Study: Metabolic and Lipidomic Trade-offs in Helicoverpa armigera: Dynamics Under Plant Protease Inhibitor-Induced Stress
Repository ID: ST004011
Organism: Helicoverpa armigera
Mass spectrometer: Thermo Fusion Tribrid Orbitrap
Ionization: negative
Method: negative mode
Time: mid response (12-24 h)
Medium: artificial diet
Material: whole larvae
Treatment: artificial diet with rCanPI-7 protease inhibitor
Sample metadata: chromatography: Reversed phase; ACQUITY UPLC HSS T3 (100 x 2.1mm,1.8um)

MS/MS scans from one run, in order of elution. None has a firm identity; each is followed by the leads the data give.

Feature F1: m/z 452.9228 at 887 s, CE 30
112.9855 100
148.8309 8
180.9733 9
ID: Likely salt cluster ion: C7H7O14Na6-.

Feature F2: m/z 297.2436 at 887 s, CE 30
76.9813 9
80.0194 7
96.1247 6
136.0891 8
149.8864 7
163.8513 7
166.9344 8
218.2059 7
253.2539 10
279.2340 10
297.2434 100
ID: Ion formula C18H33O3-; adduct and structure open.

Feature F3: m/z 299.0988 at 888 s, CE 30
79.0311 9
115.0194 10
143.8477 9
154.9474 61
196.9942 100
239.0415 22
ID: Formula candidates: C13H20N2O2PS- (90% of fragment height).

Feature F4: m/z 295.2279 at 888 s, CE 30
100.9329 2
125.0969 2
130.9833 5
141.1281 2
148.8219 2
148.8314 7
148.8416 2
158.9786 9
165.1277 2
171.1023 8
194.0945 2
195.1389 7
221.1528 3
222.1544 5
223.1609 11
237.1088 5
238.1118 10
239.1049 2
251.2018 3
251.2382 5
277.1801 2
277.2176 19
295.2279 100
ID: Ion formula C18H31O3-; adduct and structure open.

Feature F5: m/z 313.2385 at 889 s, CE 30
75.0083 45 C2H3O3-
129.0916 27 C7H13O2-
171.1021 16 C9H15O3-
183.1387 46 C11H19O2-
201.1129 52 C10H17O4-
255.2334 49 C16H31O2-
277.2176 20 C18H29O2-
295.2276 26 C18H31O3-
313.2387 100 precursor
ID: Probably FA 18:1;O2, C18H34O4, as [M-H]-.

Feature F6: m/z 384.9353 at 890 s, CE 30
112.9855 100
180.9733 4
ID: Likely salt cluster ion: C6O6F9Na2-.

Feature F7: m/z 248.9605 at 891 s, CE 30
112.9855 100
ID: Reads as inorganic or metal-containing ion.

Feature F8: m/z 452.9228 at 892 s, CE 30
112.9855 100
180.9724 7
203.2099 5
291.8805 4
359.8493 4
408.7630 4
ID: Reads as inorganic or metal-containing ion.

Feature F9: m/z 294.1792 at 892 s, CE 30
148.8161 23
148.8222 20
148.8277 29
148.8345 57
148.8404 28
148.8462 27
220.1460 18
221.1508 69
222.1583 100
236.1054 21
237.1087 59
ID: Ion formula C17H25O4-; adduct and structure open. What was isolated is the M+1 isotope of that ion.

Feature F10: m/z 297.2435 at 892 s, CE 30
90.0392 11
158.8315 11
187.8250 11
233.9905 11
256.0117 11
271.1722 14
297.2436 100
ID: Tentative composition C18H33O3-.

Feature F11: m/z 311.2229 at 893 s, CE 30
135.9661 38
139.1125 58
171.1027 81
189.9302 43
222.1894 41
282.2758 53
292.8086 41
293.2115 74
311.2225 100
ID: Ion formula C18H31O4-; adduct and structure open.

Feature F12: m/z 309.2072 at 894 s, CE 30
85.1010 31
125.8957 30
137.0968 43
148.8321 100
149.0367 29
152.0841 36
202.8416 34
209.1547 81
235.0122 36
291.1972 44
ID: Tentative composition C18H29O4-.

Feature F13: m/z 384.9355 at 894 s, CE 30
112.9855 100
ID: Reads as inorganic or metal-containing ion.

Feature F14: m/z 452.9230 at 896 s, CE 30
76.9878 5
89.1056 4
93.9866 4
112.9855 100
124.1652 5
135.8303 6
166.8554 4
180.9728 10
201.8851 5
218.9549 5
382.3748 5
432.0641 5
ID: Reads as inorganic or metal-containing ion.

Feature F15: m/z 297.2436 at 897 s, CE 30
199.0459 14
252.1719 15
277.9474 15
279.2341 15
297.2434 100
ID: Ion formula C18H33O3-; adduct and structure open.
